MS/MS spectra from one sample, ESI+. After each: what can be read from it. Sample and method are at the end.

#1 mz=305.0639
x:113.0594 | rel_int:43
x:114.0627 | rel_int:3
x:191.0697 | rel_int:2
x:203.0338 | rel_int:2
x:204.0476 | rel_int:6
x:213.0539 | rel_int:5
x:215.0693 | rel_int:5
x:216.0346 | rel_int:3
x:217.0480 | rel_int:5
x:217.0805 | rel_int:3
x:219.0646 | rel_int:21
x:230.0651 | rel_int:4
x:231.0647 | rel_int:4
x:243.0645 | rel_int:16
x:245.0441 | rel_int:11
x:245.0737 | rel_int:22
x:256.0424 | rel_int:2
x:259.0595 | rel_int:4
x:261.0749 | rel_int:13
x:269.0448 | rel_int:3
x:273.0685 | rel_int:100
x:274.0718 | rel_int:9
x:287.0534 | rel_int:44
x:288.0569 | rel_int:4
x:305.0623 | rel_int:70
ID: Precursor loses H2O to 287.0534, CO2 to 261.0749, C2H4O2 to 245.0441, C3H2O3 to 219.0646. Small ions: 113.0594 C6H9O2+. Formula: undetermined. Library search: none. Retention time: 196 s.

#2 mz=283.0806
x:69.0698 | rel_int:5 | ann:C5H9+
x:81.0697 | rel_int:5 | ann:C6H9+
x:95.0853 | rel_int:5 | ann:C7H11+
x:97.1008 | rel_int:4
x:107.0488 | rel_int:6 | ann:C7H7O+
x:117.0695 | rel_int:4 | ann:C9H9+
x:130.0648 | rel_int:100
x:132.0805 | rel_int:6
x:135.0800 | rel_int:5 | ann:C9H11O+
x:145.0644 | rel_int:10 | ann:C10H9O+
x:147.0437 | rel_int:4 | ann:C9H7O2+
x:150.0909 | rel_int:14
x:163.0384 | rel_int:14 | ann:C9H7O3+
x:163.0750 | rel_int:9 | ann:C10H11O2+
x:170.0594 | rel_int:11
x:173.0592 | rel_int:5 | ann:C11H9O2+
x:177.0542 | rel_int:12 | ann:C10H9O3+
x:191.0338 | rel_int:5 | ann:C10H7O4+ (C3H8O3 lost)
x:191.0698 | rel_int:13 | ann:C11H11O3+ (C2H4O4 lost)
x:201.0541 | rel_int:14 | ann:C12H9O3+ (CH6O4 lost)
x:219.0646 | rel_int:32 | ann:C12H11O4+ (CH2O2 + H2O lost)
x:247.0594 | rel_int:85 | ann:C13H11O5+ (2 H2O lost)
x:248.0629 | rel_int:7
x:260.0867 | rel_int:6
x:264.1223 | rel_int:4
x:265.0699 | rel_int:61 | ann:C13H13O6+ (H2O lost)
x:266.0736 | rel_int:5
x:283.0794 | rel_int:8 | ann:C13H15O7+ (precursor)
ID: C13H15O7+; most likely C13H14O7 as [M+H]+. No structure assigned. Estimated probability 0.90. Retention time: 196 s.

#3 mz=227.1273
x:69.0697 | rel_int:6 | ann:C5H9+
x:81.0696 | rel_int:6 | ann:C6H9+
x:93.0696 | rel_int:19 | ann:C7H9+
x:95.0853 | rel_int:7 | ann:C7H11+
x:107.0853 | rel_int:7 | ann:C8H11+
x:109.1009 | rel_int:6 | ann:C8H13+
x:111.0801 | rel_int:6 | ann:C7H11O+
x:121.0645 | rel_int:9 | ann:C8H9O+
x:121.1010 | rel_int:5
x:123.0800 | rel_int:6 | ann:C8H11O+
x:125.0957 | rel_int:18 | ann:C8H13O+
x:139.0386 | rel_int:7 | ann:C7H7O3+ (C5H12O lost)
x:139.0750 | rel_int:21 | ann:C8H11O2+ (C4H8O2 lost)
x:149.0592 | rel_int:21 | ann:C9H9O2+ (C3H10O2 lost)
x:149.0956 | rel_int:6 | ann:C10H13O+ (C2H6O3 lost)
x:150.0907 | rel_int:12
x:151.0733 | rel_int:9
x:153.0905 | rel_int:26 | ann:C9H13O2+ (C3H6O2 lost)
x:163.1113 | rel_int:10 | ann:C11H15O+ (CH2O2 + H2O lost)
x:165.0882 | rel_int:7
x:167.0698 | rel_int:61 | ann:C9H11O3+ (C3H8O lost)
x:167.1062 | rel_int:11 | ann:C10H15O2+ (C2H4O2 lost)
x:181.0858 | rel_int:7 | ann:C10H13O3+ (C2H6O lost)
x:191.1059 | rel_int:8 | ann:C12H15O2+ (2 H2O lost)
x:209.0803 | rel_int:100
x:209.1160 | rel_int:17 | ann:C12H17O3+ (H2O lost)
x:210.0838 | rel_int:8
x:227.1269 | rel_int:40 | ann:C12H19O4+ (precursor)
ID: The ion is C12H19O4+. Estimated probability 0.98. Retention time: 197 s.

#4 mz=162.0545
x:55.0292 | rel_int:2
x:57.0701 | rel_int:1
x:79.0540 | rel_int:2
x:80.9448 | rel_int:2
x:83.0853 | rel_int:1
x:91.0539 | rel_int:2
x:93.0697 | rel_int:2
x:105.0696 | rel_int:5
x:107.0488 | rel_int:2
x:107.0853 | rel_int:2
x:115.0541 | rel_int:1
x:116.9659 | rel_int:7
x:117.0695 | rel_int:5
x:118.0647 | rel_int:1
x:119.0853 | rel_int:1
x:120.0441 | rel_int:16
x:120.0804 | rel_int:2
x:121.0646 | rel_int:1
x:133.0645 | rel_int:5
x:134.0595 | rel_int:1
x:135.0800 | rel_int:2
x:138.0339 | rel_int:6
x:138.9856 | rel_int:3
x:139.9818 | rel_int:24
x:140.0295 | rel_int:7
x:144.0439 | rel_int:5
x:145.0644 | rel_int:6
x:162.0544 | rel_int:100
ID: C9H8NO2+; most likely C9H7NO2 as [M+H]+. No structure assigned. Retention time: 198 s.

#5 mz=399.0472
x:144.0113 | rel_int:1
x:159.0441 | rel_int:1
x:262.1067 | rel_int:3 | ann:C14H16NO4+
x:263.0572 | rel_int:2
x:292.0620 | rel_int:2 | ann:C14H17Cl2NNa+
x:299.0330 | rel_int:1
x:299.0994 | rel_int:3 | ann:C14H16N2NaO4+ (CH2Cl2O lost)
x:303.0281 | rel_int:2
x:339.0262 | rel_int:52 | ann:C13H14Cl2N2NaO3+ (C2H4O2 lost)
x:340.0302 | rel_int:5
x:382.0909 | rel_int:1
x:399.0471 | rel_int:100 | ann:C15H18Cl2N2NaO5+ (precursor)
ID: C15H18Cl2N2NaO5+; most likely C15H18Cl2N2O5 as [M+Na]+. No structure assigned. Another ion of the same compound would help confirm this. Estimated probability 0.71. Retention time: 198 s.

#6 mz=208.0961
x:81.0697 | rel_int:7 | ann:C6H9+
x:84.9595 | rel_int:71
x:93.0696 | rel_int:8 | ann:C7H9+
x:102.9699 | rel_int:18
x:105.0697 | rel_int:7 | ann:C8H9+
x:108.0441 | rel_int:9 | ann:C6H6NO+
x:120.0805 | rel_int:23 | ann:C8H10N+ (C3H4O3 lost)
x:120.9805 | rel_int:10
x:121.1008 | rel_int:15
x:125.9859 | rel_int:13
x:130.0647 | rel_int:7 | ann:C9H8N+ (C2H6O3 lost)
x:133.0642 | rel_int:8 | ann:C9H9O+ (C2H5NO2 lost)
x:135.0437 | rel_int:7 | ann:C8H7O2+ (C3H7NO lost)
x:143.9964 | rel_int:41
x:148.0389 | rel_int:40 | ann:C8H6NO2+ (C3H8O lost)
x:148.0752 | rel_int:24 | ann:C9H10NO+ (C2H4O2 lost)
x:149.0954 | rel_int:7 | ann:C10H13O+ (CHNO2 lost)
x:151.0386 | rel_int:8 | ann:C8H7O3+ (C3H7N lost)
x:158.0596 | rel_int:11 | ann:C10H8NO+ (CH6O2 lost)
x:161.0592 | rel_int:7 | ann:C10H9O2+ (CH5NO lost)
x:163.1223 | rel_int:11
x:167.0125 | rel_int:8
x:167.1061 | rel_int:11
x:167.9763 | rel_int:7
x:176.0701 | rel_int:53 | ann:C10H10NO2+ (CH4O lost)
x:185.9874 | rel_int:8
x:191.0698 | rel_int:10 | ann:C11H11O3+ (NH3 lost)
x:208.0961 | rel_int:100 | ann:C11H14NO3+ (precursor)
ID: Best ion formula, uncertain: C11H14NO3+. Estimated probability 0.77. Retention time: 199 s.

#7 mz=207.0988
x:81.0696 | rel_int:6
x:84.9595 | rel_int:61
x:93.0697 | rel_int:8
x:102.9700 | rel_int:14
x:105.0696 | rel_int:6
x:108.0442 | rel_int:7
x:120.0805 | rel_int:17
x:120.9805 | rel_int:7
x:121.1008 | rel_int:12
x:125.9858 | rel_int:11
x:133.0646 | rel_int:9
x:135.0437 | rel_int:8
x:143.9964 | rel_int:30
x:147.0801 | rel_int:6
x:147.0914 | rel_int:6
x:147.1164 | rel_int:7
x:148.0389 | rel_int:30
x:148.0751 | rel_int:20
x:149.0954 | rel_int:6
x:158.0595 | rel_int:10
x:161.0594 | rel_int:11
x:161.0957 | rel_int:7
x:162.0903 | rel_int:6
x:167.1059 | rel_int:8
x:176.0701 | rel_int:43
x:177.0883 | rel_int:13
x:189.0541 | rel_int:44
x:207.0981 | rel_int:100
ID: Precursor loses CH2O to 177.0883. Small ions: 147.0914 C9H11N2+, 93.0697 C7H9+, 81.0696 C6H9+. Formula: undetermined. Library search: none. Retention time: 199 s.

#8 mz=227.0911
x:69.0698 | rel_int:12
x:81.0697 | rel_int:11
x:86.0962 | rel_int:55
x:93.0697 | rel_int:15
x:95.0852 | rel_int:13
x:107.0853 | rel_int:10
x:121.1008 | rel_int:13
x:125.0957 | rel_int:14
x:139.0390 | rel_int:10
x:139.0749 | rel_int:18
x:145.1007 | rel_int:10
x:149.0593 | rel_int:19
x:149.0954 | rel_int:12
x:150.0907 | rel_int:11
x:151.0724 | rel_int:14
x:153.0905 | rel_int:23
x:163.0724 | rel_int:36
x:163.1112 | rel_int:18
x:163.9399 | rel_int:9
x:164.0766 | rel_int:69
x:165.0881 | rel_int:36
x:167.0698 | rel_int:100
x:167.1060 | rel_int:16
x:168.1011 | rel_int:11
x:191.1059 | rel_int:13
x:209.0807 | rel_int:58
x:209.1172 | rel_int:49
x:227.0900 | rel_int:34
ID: Precursor loses H2O to 209.0807, C2H4O2 to 167.0698, C2H2O3 to 153.0905. Small ions: 167.0698 C9H11O3+, 150.0907 C9H12NO+, 149.0954 C10H13O+, 139.0390 C7H7O3+, 125.0957 C8H13O+, 107.0853 C8H11+, 95.0852 C7H11+, 93.0697 C7H9+, 81.0697 C6H9+, 69.0698 C5H9+. Formula: undetermined. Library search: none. Retention time: 200 s.

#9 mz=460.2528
x:62.0601 | rel_int:5 | ann:C2H8NO+
x:81.0697 | rel_int:6 | ann:C6H9+
x:84.0805 | rel_int:5 | ann:C5H10N+
x:102.0911 | rel_int:100 | ann:C5H12NO+
x:103.0944 | rel_int:3
x:123.1164 | rel_int:16 | ann:C9H15+
x:128.1067 | rel_int:5 | ann:C7H14NO+
x:145.0492 | rel_int:3
x:159.0647 | rel_int:5 | ann:C7H11O4+
x:184.1688 | rel_int:3
x:272.0797 | rel_int:5
x:420.1679 | rel_int:5
x:438.1792 | rel_int:2
x:460.2525 | rel_int:26 | ann:C22H38NO9+ (precursor)
ID: C22H38NO9+; most likely C22H37NO9 as [M+H]+. No structure assigned. This scan alone may not settle the call. Estimated probability 0.72. Retention time: 200 s.
Ranked candidates for C22H37NO9 [M+H]+: COC(=O)CCC(=O)OCCOC(=O)CCC(=O)OCCN1C(C)(C)CC(O)CC1(C)C (in silico) 13%; other 87%

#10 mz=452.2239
x:81.0696 | rel_int:3
x:84.0805 | rel_int:74 | ann:C5H10N+
x:85.0838 | rel_int:3
x:110.0961 | rel_int:6 | ann:C7H12N+
x:115.0386 | rel_int:3
x:123.1164 | rel_int:23 | ann:C9H15+
x:166.1585 | rel_int:39 | ann:C11H20N+
x:167.1620 | rel_int:2
x:242.1376 | rel_int:2
x:287.0793 | rel_int:3
x:298.2003 | rel_int:100 | ann:C16H28NO4+
x:299.2036 | rel_int:10
x:452.2241 | rel_int:20 | ann:C21H35NNaO8+ (precursor)
ID: Tentatively COC(=O)CCC(=O)OCCN1C(C)(C)CC(OC(=O)CCC(=O)OC)CC1(C)C (C21H35NO8, [M+Na]+). Estimated probability 0.52. Retention time: 201 s.
Ranked candidates for C21H35NO8 [M+Na]+: COC(=O)CCC(=O)OCCN1C(C)(C)CC(OC(=O)CCC(=O)OC)CC1(C)C 52%; other 48%

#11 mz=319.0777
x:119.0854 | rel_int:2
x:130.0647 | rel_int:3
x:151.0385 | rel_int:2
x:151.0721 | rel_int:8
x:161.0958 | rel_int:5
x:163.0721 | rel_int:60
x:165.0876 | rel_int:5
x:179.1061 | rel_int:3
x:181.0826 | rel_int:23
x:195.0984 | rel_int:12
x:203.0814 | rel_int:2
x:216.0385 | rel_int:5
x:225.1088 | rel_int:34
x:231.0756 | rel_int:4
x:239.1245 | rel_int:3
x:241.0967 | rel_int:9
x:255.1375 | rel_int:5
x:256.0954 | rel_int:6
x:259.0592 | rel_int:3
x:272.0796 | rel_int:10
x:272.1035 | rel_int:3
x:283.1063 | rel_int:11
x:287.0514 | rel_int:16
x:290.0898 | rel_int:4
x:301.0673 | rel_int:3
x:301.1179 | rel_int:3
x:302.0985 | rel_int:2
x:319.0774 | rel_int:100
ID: Best ion formula, uncertain: C14H16NaO7+. Retention time: 202 s.

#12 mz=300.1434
x:69.0334 | rel_int:25 | ann:C4H5O+
x:81.0697 | rel_int:6 | ann:C6H9+
x:83.0489 | rel_int:9 | ann:C5H7O+
x:85.0282 | rel_int:8 | ann:C4H5O2+
x:107.0852 | rel_int:20 | ann:C8H11+
x:111.0438 | rel_int:8 | ann:C6H7O2+
x:119.0852 | rel_int:6 | ann:C9H11+
x:123.1164 | rel_int:6 | ann:C9H15+
x:129.0543 | rel_int:12 | ann:C6H9O3+
x:135.0801 | rel_int:33 | ann:C9H11O+
x:145.1007 | rel_int:6 | ann:C11H13+
x:147.0800 | rel_int:13 | ann:C10H11O+
x:158.0241 | rel_int:44
x:161.0957 | rel_int:6 | ann:C11H13O+
x:163.0723 | rel_int:100
x:165.0898 | rel_int:25 | ann:C10H13O2+
x:173.0955 | rel_int:6 | ann:C12H13O+
x:177.0880 | rel_int:18
x:195.0989 | rel_int:9
x:207.1004 | rel_int:28 | ann:C12H15O3+ (C2H7NO3 lost)
x:219.0647 | rel_int:9 | ann:C12H11O4+ (C2H11NO2 lost)
x:225.1090 | rel_int:10
x:239.1248 | rel_int:6
x:247.0594 | rel_int:23
x:253.1058 | rel_int:10 | ann:C13H17O5+ (CH5NO lost)
x:265.0700 | rel_int:30
x:282.1329 | rel_int:23 | ann:C14H20NO5+ (H2O lost)
x:300.1452 | rel_int:15 | ann:C14H22NO6+ (precursor)
ID: The ion is C14H22NO6+. Another ion of the same compound would help confirm this. Estimated probability 0.92. Retention time: 203 s.

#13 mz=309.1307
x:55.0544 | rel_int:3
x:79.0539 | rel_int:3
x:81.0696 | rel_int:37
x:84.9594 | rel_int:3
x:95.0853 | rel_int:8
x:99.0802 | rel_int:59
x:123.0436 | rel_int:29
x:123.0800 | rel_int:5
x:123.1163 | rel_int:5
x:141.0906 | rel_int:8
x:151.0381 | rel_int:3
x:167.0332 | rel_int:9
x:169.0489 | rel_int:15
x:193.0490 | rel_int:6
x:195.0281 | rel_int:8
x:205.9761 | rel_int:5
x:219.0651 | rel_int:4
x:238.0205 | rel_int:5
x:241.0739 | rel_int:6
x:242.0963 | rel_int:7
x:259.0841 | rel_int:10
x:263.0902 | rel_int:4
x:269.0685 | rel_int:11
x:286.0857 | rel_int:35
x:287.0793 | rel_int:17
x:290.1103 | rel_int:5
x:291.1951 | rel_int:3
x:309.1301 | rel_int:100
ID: Small ions: 141.0906 C8H13O2+, 123.1163 C9H15+, 123.0800 C8H11O+, 123.0436 C7H7O2+, 99.0802 C6H11O+, 95.0853 C7H11+, 81.0696 C6H9+. Formula: undetermined. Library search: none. Retention time: 204 s.

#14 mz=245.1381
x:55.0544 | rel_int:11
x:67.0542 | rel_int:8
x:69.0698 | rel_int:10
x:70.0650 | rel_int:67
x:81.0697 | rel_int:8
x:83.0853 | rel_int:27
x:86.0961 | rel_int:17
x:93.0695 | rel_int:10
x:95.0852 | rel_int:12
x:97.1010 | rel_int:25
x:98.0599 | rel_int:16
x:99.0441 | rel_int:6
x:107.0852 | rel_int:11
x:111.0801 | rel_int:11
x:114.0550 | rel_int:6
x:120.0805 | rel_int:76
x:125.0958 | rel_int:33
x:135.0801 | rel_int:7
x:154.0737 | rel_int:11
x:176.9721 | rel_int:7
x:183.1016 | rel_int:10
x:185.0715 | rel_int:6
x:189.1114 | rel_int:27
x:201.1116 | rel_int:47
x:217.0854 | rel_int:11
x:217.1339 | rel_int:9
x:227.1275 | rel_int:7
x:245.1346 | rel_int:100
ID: Precursor loses C6H10O5 to 83.0853. Small ions: 125.0958 C8H13O+, 120.0805 C8H10N+, 111.0801 C7H11O+, 107.0852 C8H11+, 99.0441 C5H7O2+, 98.0599 C5H8NO+, 97.1010 C7H13+, 95.0852 C7H11+, 93.0695 C7H9+, 86.0961 C5H12N+, 83.0853 C6H11+, 81.0697 C6H9+, 70.0650 C4H8N+, 69.0698 C5H9+, 67.0542 C5H7+, 55.0544 C4H7+. Possible markers: 120.0805 (phenylalanine immonium), 86.0961 (leucine or isoleucine immonium), 70.0650 (proline immonium). Formula: undetermined. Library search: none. Retention time: 205 s.

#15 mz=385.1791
x:151.0725 | rel_int:2
x:214.1070 | rel_int:2
x:261.1063 | rel_int:100 | ann:C8H15N5O5+•
x:262.1094 | rel_int:6
x:323.1428 | rel_int:19 | ann:C11H20N6NaO4+ (C2H6O2 lost)
x:337.1583 | rel_int:52 | ann:C12H22N6NaO4+ (CH4O2 lost)
x:338.1615 | rel_int:5
x:349.1538 | rel_int:3
ID: Best ion formula, uncertain: C13H26N6NaO6+. Estimated probability 0.67. Retention time: 205 s.
Ranked candidates for C13H26N6O6 [M+Na]+: COCN(COC)c1nc(N(CO)CO)nc(N(COC)COC)n1 32%; COCN(CO)c1nc(N(CO)COC)nc(N(COC)COC)n1 12%; other 56%

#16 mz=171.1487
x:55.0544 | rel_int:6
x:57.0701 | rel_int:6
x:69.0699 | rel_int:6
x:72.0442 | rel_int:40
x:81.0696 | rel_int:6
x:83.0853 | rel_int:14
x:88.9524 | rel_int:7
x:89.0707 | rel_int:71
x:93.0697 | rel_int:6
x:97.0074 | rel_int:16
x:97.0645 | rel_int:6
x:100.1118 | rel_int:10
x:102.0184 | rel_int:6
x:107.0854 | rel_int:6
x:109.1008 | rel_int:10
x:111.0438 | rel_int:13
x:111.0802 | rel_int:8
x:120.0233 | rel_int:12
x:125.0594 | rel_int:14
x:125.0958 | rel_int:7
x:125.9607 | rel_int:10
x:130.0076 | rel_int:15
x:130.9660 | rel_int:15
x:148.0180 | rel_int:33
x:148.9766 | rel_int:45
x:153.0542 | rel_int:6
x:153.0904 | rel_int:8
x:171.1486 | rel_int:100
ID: C9H19N2O+; most likely C9H18N2O as [M+H]+. No structure assigned. Retention time: 206 s.

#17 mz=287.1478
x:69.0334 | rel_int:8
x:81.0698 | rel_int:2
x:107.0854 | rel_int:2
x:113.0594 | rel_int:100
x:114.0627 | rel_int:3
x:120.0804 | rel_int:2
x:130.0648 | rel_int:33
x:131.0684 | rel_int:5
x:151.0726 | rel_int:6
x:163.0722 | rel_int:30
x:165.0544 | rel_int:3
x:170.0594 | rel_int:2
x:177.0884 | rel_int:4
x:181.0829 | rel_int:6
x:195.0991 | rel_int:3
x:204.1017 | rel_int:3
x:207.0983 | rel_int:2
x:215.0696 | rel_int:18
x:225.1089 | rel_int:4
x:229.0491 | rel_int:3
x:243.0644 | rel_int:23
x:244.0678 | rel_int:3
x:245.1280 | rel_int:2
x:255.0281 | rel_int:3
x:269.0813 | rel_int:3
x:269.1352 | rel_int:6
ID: Best ion formula, uncertain: C14H23O6+. Retention time: 206 s.

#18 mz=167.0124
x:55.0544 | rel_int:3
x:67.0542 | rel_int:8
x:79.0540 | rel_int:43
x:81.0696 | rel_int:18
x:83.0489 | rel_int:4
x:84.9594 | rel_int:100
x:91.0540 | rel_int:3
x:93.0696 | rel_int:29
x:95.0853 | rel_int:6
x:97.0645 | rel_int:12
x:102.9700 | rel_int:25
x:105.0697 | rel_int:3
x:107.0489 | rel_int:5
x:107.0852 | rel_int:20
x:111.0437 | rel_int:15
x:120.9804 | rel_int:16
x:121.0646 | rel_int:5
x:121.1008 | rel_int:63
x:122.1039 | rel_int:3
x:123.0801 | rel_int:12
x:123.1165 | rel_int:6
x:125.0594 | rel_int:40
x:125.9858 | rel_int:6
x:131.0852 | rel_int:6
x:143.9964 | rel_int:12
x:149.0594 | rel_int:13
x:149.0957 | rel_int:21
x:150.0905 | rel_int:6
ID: Reads as inorganic or metal-containing ion. This scan alone may not settle the call. Estimated probability 0.78. Retention time: 207 s.

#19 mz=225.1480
x:83.0489 | rel_int:11 | ann:C5H7O+
x:95.0853 | rel_int:14 | ann:C7H11+
x:107.0852 | rel_int:12 | ann:C8H11+
x:109.0645 | rel_int:16 | ann:C7H9O+
x:113.0593 | rel_int:14 | ann:C6H9O2+
x:119.0852 | rel_int:14 | ann:C9H11+
x:121.1008 | rel_int:15
x:123.0801 | rel_int:32 | ann:C8H11O+
x:137.0958 | rel_int:13 | ann:C9H13O+ (C4H8O2 lost)
x:139.0752 | rel_int:10 | ann:C8H11O2+ (C5H10O lost)
x:141.0906 | rel_int:34 | ann:C8H13O2+ (C5H8O lost)
x:147.0437 | rel_int:18
x:149.0957 | rel_int:54 | ann:C10H13O+ (C3H8O2 lost)
x:151.0744 | rel_int:23 | ann:C9H11O2+ (C4H10O lost)
x:161.0957 | rel_int:11 | ann:C11H13O+ (C2H8O2 lost)
x:161.1319 | rel_int:17 | ann:C12H17+ (CH2O2 + H2O lost)
x:163.0722 | rel_int:100
x:164.0336 | rel_int:15
x:165.0894 | rel_int:21
x:169.0858 | rel_int:11 | ann:C9H13O3+ (C4H8 lost)
x:175.0385 | rel_int:15
x:179.0697 | rel_int:41
x:179.1051 | rel_int:13
x:184.0962 | rel_int:35
x:189.1268 | rel_int:48 | ann:C13H17O+ (2 H2O lost)
x:207.0646 | rel_int:86
x:207.0998 | rel_int:16
x:207.1371 | rel_int:76 | ann:C13H19O2+ (H2O lost)
ID: Best ion formula, uncertain: C13H21O3+. Estimated probability 0.83. Retention time: 207 s.

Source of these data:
Organism or sample type: Alternaria
Instrument: Q Exactive
Study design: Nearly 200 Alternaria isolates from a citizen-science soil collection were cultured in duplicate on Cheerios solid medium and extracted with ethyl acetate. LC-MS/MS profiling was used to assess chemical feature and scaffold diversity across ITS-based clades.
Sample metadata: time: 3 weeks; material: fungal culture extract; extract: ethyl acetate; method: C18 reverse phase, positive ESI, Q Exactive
Project: Chemical and Genetic Fungal Diversity
Keywords: LCMS, ALTERNARIA
Repository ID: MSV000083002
